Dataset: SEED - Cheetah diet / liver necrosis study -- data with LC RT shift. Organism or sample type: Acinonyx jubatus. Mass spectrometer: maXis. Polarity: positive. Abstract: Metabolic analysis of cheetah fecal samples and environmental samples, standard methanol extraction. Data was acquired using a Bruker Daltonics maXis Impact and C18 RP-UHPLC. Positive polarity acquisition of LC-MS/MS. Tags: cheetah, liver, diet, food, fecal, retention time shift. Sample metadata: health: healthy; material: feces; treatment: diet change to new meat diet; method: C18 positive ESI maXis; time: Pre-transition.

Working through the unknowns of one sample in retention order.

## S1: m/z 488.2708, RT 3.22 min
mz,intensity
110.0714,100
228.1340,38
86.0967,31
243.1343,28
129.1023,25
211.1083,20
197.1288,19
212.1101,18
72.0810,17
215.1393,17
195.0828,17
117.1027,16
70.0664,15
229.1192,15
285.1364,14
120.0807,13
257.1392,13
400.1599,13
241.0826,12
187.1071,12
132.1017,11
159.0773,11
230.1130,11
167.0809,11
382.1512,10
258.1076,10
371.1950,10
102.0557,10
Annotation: Fragments with one fitting formula: 120.0807 C8H10N+, 117.1027 C5H13N2O+, 102.0557 C4H8NO2+, 86.0967 C5H12N+, 72.0810 C4H10N+, 70.0664 C4H8N+. Possible markers: 86.0967 (leucine or isoleucine immonium), 70.0664 (proline immonium).

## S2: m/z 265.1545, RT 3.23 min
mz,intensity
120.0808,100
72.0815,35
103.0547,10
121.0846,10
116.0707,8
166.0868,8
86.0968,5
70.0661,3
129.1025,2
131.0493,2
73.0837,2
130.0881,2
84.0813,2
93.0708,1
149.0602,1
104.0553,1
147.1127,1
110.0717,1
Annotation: Ion C14H21N2O3+, likely [M+H]+ of C14H20N2O3; structure open. Class: Carboxylic acids and derivatives. Confidence 0.99.
Assigned peaks: 72.0815 C4H10N+ | 86.0968 C5H12N+ | 103.0547 C8H7+ | 116.0707 C5H10NO2+ | 120.0808 C8H10N+ | 166.0868 C9H12NO2+ loss of C5H9NO
Ranked candidates for C14H20N2O3 [M+H]+: Valylphenylalanine, CC(C)C(N)C(=O)NC(Cc1ccccc1)C(=O)O, p=0.10 | something else, p=0.90

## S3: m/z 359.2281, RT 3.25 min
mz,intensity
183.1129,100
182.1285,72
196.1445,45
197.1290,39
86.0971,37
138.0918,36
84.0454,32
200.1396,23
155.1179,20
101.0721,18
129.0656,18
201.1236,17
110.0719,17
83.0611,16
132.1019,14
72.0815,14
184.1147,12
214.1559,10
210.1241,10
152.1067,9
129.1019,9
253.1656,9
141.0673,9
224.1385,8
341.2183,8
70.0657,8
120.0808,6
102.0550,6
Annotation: [M+H]+ of C16H30N4O5; a weak lead is Gln-Val-Leu, CC(C)CC(NC(=O)C(NC(=O)C(N)CCC(N)=O)C(C)C)C(=O)O or something close to it. Confidence 0.51.
Assigned peaks: 70.0657 C4H8N+ | 72.0815 C4H10N+ | 83.0611 C4H7N2+ | 84.0454 C4H6NO+ | 86.0971 C5H12N+ | 101.0721 C4H9N2O+ | 102.0550 C4H8NO2+ | 110.0719 C5H8N3+ | 120.0808 C8H10N+ | 129.0656 C5H9N2O2+ | 129.1019 C6H13N2O+ | 132.1019 C6H14NO2+ | 138.0918 C8H12NO+ | 141.0673 C6H9N2O2+ | 152.1067 C9H14NO+ | 155.1179 C8H15N2O+ | 182.1285 C9H16N3O+ | 183.1129 C9H15N2O2+ | 196.1445 C10H18N3O+ | 197.1290 C10H17N2O2+ | 200.1396 C9H18N3O2+ | 201.1236 C9H17N2O3+ | 210.1241 C10H16N3O2+ | 214.1559 C10H20N3O2+ | 253.1656 C12H21N4O2+ | 341.2183 C16H29N4O4+ loss of H2O
Ranked candidates for C16H30N4O5 [M+H]+: Gln-Val-Leu, CC(C)CC(NC(=O)C(NC(=O)C(N)CCC(N)=O)C(C)C)C(=O)O, p=0.37 | Gln-Val-Ile, CCC(C)C(NC(=O)C(NC(=O)C(N)CCC(N)=O)C(C)C)C(=O)O, p=0.11 | something else, p=0.52

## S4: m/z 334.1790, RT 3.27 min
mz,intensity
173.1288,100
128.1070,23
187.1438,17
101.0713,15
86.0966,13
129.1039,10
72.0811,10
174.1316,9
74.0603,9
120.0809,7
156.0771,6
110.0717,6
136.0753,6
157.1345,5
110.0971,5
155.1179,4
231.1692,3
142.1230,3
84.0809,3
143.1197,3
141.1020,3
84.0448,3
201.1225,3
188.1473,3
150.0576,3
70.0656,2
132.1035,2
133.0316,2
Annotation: Ion C14H28N3O4S+, likely [M+H]+ of C14H27N3O4S; structure open. This scan alone may not settle the call. Confidence 0.93.
Assigned peaks: 72.0811 C4H10N+ | 74.0603 C3H8NO+ | 86.0966 C5H12N+ | 101.0713 C4H9N2O+ | 110.0717 C5H8N3+ | 110.0971 C7H12N+ | 120.0809 C8H10N+ | 128.1070 C7H14NO+ | 136.0753 C8H10NO+ | 155.1179 C8H15N2O+ | 156.0771 C6H10N3O2+ | 157.1345 C8H17N2O+ | 173.1288 C8H17N2O2+ | 187.1438 C9H19N2O2+
Ranked candidates for C14H27N3O4S [M+H]+: Ala-Ile-Met, CCC(C)C(NC(=O)C(C)N)C(=O)NC(CCSC)C(=O)O, p=0.29 | Ala-Leu-Met, CSCCC(NC(=O)C(CC(C)C)NC(=O)C(C)N)C(=O)O, p=0.07 | something else, p=0.64

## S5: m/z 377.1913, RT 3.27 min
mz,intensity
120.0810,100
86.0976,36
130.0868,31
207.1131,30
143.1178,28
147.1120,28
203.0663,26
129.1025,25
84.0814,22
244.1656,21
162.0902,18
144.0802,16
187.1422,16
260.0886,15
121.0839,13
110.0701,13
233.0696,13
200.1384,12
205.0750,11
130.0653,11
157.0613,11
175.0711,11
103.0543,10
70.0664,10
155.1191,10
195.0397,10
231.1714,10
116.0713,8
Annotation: Ion formula probably C16H29N2O8+. This spectrum alone may not be enough to confirm it. Confidence 0.55.
Assigned peaks: 70.0664 C4H8N+ | 84.0814 C5H10N+ | 86.0976 C5H12N+ | 103.0543 C8H7+ | 116.0713 C5H10NO2+ | 120.0810 C8H10N+ | 129.1025 C6H13N2O+ | 130.0653 C9H8N+ | 130.0868 C6H12NO2+ | 143.1178 C7H15N2O+ | 144.0802 C10H10N+ | 155.1191 C8H15N2O+ | 157.0613 C6H9N2O3+ | 175.0711 C6H11N2O4+ | 195.0397 C8H7N2O4+ | 203.0663 C7H11N2O5+ | 205.0750 C11H11NO3+• | 207.1131 C11H15N2O2+ | 231.1714 C11H23N2O3+ | 260.0886 C11H16O7+•

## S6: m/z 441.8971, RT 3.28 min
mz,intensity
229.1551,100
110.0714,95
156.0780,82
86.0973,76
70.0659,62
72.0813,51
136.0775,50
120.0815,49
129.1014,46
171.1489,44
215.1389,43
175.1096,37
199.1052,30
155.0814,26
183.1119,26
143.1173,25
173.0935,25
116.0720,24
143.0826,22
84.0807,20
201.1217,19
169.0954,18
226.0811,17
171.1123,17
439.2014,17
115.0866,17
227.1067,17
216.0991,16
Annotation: Fragments with one fitting formula: 120.0815 C8H10N+, 116.0720 C5H10NO2+, 115.0866 C5H11N2O+, 86.0973 C5H12N+, 84.0807 C5H10N+, 72.0813 C4H10N+, 70.0659 C4H8N+. Possible markers: 120.0815 (phenylalanine immonium), 86.0973 (leucine or isoleucine immonium), 84.0807 (lysine or pipecolate immonium).

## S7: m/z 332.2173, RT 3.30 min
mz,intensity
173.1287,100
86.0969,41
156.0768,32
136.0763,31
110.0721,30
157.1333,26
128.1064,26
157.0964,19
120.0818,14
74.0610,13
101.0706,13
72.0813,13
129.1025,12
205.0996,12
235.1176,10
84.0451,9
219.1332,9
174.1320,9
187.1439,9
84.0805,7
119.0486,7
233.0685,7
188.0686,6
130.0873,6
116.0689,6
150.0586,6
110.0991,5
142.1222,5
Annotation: Ion C15H30N3O5+, likely [M+H]+ of C15H29N3O5; structure open. Confidence 0.93.
Assigned peaks: 72.0813 C4H10N+ | 74.0610 C3H8NO+ | 84.0451 C4H6NO+ | 84.0805 C5H10N+ | 86.0969 C5H12N+ | 101.0706 C4H9N2O+ | 110.0721 C5H8N3+ | 119.0486 C8H7O+ | 120.0818 C8H10N+ | 128.1064 C7H14NO+ | 129.1025 C6H13N2O+ | 130.0873 C6H12NO2+ | 136.0763 C8H10NO+ | 142.1222 C8H16NO+ | 156.0768 C6H10N3O2+ | 157.1333 C8H17N2O+ | 173.1287 C8H17N2O2+ | 187.1439 C9H19N2O2+ | 219.1332 C9H19N2O4+
Ranked candidates for C15H29N3O5 [M+H]+: Thr-Val-Ile, CCC(C)C(NC(=O)C(NC(=O)C(N)C(C)O)C(C)C)C(=O)O, p=0.19 | Thr-Val-Leu, CC(C)CC(NC(=O)C(NC(=O)C(N)C(C)O)C(C)C)C(=O)O, p=0.17 | something else, p=0.64

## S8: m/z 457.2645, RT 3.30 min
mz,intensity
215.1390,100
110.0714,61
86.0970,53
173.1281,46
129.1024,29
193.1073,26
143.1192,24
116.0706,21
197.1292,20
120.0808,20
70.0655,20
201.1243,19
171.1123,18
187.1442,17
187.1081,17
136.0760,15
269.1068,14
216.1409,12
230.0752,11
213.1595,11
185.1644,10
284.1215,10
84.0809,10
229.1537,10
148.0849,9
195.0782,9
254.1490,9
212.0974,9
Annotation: Fragments with one fitting formula: 143.1192 C7H15N2O+, 120.0808 C8H10N+, 116.0706 C5H10NO2+, 86.0970 C5H12N+, 84.0809 C5H10N+, 70.0655 C4H8N+. Possible markers: 120.0808 (phenylalanine immonium), 86.0970 (leucine or isoleucine immonium), 70.0655 (proline immonium).

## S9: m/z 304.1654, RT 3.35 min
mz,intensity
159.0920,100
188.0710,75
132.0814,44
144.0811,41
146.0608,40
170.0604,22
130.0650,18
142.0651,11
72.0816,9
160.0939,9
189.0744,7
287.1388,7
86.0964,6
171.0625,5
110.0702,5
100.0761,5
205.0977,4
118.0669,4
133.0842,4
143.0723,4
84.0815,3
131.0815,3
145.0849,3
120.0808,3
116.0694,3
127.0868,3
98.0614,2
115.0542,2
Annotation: [M+H]+ of C16H21N3O3; a weak lead is Val-trp, CC(C)C(N)C(=O)NC(Cc1c[nH]c2ccccc12)C(=O)O or something close to it. Class: Carboxylic acids and derivatives. Confidence 0.60.
Assigned peaks: 72.0816 C4H10N+ | 86.0964 C5H12N+ | 100.0761 C5H10NO+ | 130.0650 C9H8N+ | 132.0814 C9H10N+ | 142.0651 C10H8N+ | 144.0811 C10H10N+ | 146.0608 C9H8NO+ | 159.0920 C10H11N2+ | 170.0604 C11H8NO+ | 188.0710 C11H10NO2+ | 205.0977 C11H13N2O2+ loss of C5H9NO | 287.1388 C16H19N2O3+ loss of NH3
Ranked candidates for C16H21N3O3 [M+H]+: Val-trp, CC(C)C(N)C(=O)NC(Cc1c[nH]c2ccccc12)C(=O)O, p=0.60 | 2-(2-aminopentanoylamino)-3-(1H-indol-3-yl)propanoic acid, CCCC(N)C(=O)NC(Cc1c[nH]c2ccccc12)C(=O)O, p=0.07 | tryptophylvaline, CC(C)C(NC(=O)C(N)Cc1c[nH]c2ccccc12)C(=O)O, p=0.04 | something else, p=0.29

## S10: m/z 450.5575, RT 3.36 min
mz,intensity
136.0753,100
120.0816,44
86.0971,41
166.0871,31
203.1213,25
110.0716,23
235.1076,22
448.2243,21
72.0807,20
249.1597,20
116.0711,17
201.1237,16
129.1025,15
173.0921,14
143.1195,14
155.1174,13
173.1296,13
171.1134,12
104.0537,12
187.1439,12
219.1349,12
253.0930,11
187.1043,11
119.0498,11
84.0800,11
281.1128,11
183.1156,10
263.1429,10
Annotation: Fragments with one fitting formula: 173.0921 C7H13N2O3+, 120.0816 C8H10N+, 116.0711 C5H10NO2+, 86.0971 C5H12N+, 84.0800 C5H10N+, 72.0807 C4H10N+. Possible markers: 120.0816 (phenylalanine immonium), 86.0971 (leucine or isoleucine immonium).

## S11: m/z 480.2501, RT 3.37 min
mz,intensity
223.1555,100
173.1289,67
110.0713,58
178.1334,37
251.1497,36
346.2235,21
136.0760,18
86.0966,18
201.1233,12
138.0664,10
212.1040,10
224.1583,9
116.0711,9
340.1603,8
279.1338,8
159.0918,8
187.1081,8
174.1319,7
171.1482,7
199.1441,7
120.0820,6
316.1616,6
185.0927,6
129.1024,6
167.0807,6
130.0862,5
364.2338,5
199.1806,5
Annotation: Fragments with one fitting formula: 159.0918 C10H11N2+, 120.0820 C8H10N+, 116.0711 C5H10NO2+, 86.0966 C5H12N+. Possible markers: 86.0966 (leucine or isoleucine immonium).

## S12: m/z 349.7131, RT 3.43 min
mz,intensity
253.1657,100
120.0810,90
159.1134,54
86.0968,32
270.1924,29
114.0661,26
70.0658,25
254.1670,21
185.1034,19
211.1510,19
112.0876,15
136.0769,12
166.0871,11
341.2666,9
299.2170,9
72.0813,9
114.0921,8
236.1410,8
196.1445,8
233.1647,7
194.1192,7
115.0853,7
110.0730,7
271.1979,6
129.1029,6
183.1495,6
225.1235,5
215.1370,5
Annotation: Fragments with one fitting formula: 136.0769 C8H10NO+, 120.0810 C8H10N+, 114.0921 C6H12NO+, 114.0661 C4H8N3O+, 86.0968 C5H12N+, 72.0813 C4H10N+, 70.0658 C4H8N+. Possible markers: 120.0810 (phenylalanine immonium), 86.0968 (leucine or isoleucine immonium), 70.0658 (proline immonium).

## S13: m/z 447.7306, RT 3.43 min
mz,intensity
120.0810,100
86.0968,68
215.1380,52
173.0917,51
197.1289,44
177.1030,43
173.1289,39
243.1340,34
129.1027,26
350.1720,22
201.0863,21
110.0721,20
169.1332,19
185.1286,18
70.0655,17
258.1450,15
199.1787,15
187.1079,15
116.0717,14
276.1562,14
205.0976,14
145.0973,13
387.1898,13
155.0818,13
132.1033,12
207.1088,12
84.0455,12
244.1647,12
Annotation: Fragments with one fitting formula: 145.0973 C6H13N2O2+, 132.1033 C6H14NO2+, 120.0810 C8H10N+, 116.0717 C5H10NO2+, 86.0968 C5H12N+, 84.0455 C4H6NO+, 70.0655 C4H8N+. Possible markers: 120.0810 (phenylalanine immonium), 86.0968 (leucine or isoleucine immonium), 70.0655 (proline immonium).

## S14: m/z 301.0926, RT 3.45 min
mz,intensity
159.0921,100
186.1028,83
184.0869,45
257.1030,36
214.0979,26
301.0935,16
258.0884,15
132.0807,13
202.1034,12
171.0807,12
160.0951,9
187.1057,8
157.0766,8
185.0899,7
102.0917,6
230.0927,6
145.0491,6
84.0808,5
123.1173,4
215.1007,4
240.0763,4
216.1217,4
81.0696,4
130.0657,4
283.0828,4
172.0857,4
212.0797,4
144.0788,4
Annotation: Tentatively 2-(7,8-dimethyl-2,4-dioxobenzo[g]pteridin-10-yl)acetic acid, Cc1cc2nc3c(=O)[nH]c(=O)nc-3n(CC(=O)O)c2cc1C (C14H12N4O4, [M+H]+). Class: Pteridines and derivatives. Confidence 0.63.
Assigned peaks: 81.0696 C6H9+ | 130.0657 C9H8N+ | 132.0807 C9H10N+ | 145.0491 C6H9O4+ | 157.0766 C10H9N2+ | 159.0921 C10H11N2+ | 171.0807 C12H11O+ | 184.0869 C11H10N3+ | 186.1028 C11H12N3+ | 214.0979 C12H12N3O+ loss of C2HNO3 | 230.0927 C12H12N3O2+ loss of C2HNO2 | 240.0763 C13H10N3O2+ loss of CH3NO2 | 257.1030 C13H13N4O2+ loss of CO2 | 258.0884 C13H12N3O3+ loss of HNCO | 283.0828 C14H11N4O3+ loss of H2O | 301.0935 precursor
Ranked candidates for C14H12N4O4 [M+H]+: 2-(7,8-dimethyl-2,4-dioxobenzo[g]pteridin-10-yl)acetic acid, Cc1cc2nc3c(=O)[nH]c(=O)nc-3n(CC(=O)O)c2cc1C, p=0.63 | something else, p=0.37

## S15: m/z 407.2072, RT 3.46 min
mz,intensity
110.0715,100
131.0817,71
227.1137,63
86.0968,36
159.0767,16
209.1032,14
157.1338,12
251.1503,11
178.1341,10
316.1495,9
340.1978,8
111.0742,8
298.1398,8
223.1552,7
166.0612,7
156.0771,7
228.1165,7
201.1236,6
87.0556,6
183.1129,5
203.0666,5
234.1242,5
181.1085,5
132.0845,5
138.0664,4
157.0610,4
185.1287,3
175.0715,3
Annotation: Fragments with one fitting formula: 159.0767 C6H11N2O3+, 131.0817 C5H11N2O2+, 87.0556 C3H7N2O+, 86.0968 C5H12N+. Possible markers: 86.0968 (leucine or isoleucine immonium).

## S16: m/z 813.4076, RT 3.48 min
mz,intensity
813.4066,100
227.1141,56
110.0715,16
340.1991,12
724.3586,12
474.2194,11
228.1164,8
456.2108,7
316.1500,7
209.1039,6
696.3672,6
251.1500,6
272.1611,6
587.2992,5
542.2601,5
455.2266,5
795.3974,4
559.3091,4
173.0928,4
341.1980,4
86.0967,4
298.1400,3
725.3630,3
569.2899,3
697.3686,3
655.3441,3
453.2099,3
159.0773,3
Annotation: Ion C34H57N10O13+, likely [M+H]+ of C34H56N10O13; structure open. Class: Polypeptides. Confidence 0.87.
Assigned peaks: 86.0967 C5H12N+ | 110.0715 C5H8N3+ | 159.0773 C6H11N2O3+ | 173.0928 C7H13N2O3+ | 795.3974 C34H55N10O12+ loss of H2O | 813.4066 precursor

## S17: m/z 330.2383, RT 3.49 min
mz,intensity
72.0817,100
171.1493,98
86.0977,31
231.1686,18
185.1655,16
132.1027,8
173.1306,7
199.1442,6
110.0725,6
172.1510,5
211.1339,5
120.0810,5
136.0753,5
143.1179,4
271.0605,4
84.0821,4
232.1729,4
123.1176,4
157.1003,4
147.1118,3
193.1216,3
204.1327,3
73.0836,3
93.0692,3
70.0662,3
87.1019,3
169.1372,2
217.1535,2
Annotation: Ion C16H32N3O4+, likely [M+H]+ of C16H31N3O4; structure open. Confidence 0.94.
Assigned peaks: 72.0817 C4H10N+ | 84.0821 C5H10N+ | 86.0977 C5H12N+ | 110.0725 C5H8N3+ | 120.0810 C8H10N+ | 132.1027 C6H14NO2+ | 136.0753 C8H10NO+ | 143.1179 C7H15N2O+ | 171.1493 C9H19N2O+ | 185.1655 C10H21N2O+ | 199.1442 C10H19N2O2+ | 211.1339 C12H19O3+
Ranked candidates for C16H31N3O4 [M+H]+: Val-Val-Leu, CC(C)CC(NC(=O)C(NC(=O)C(N)C(C)C)C(C)C)C(=O)O, p=0.29 | Val-Val-Ile, CCC(C)C(NC(=O)C(NC(=O)C(N)C(C)C)C(C)C)C(=O)O, p=0.18 | something else, p=0.53

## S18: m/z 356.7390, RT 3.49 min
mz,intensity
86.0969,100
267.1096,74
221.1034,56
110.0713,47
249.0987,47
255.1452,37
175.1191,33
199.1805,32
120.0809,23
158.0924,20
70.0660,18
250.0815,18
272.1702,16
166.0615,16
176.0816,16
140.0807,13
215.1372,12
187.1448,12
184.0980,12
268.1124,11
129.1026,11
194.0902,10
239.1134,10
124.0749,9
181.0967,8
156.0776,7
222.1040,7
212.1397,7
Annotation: Fragments with one fitting formula: 120.0809 C8H10N+, 110.0713 C5H8N3+, 86.0969 C5H12N+, 70.0660 C4H8N+. Possible markers: 120.0809 (phenylalanine immonium), 110.0713 (histidine immonium), 86.0969 (leucine or isoleucine immonium).

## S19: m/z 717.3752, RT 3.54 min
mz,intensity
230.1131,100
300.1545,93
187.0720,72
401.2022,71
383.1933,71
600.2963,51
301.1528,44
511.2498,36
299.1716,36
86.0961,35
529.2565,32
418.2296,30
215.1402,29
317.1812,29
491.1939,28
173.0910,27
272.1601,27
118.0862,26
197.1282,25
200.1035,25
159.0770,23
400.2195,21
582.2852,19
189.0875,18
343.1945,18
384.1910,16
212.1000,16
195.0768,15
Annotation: Ion C30H53N8O12+, likely [M+H]+ of C30H52N8O12; structure open. Class: Carboxylic acids and derivatives. Confidence 0.88.
Assigned peaks: 86.0961 C5H12N+ | 118.0862 C5H12NO2+ | 159.0770 C6H11N2O3+ | 187.0720 C7H11N2O4+ | 189.0875 C7H13N2O4+ | 195.0768 C9H11N2O3+ | 197.1282 C10H17N2O2+ | 200.1035 C8H14N3O3+ | 215.1402 C10H19N2O3+ | 600.2963 C29H40N6O8+•
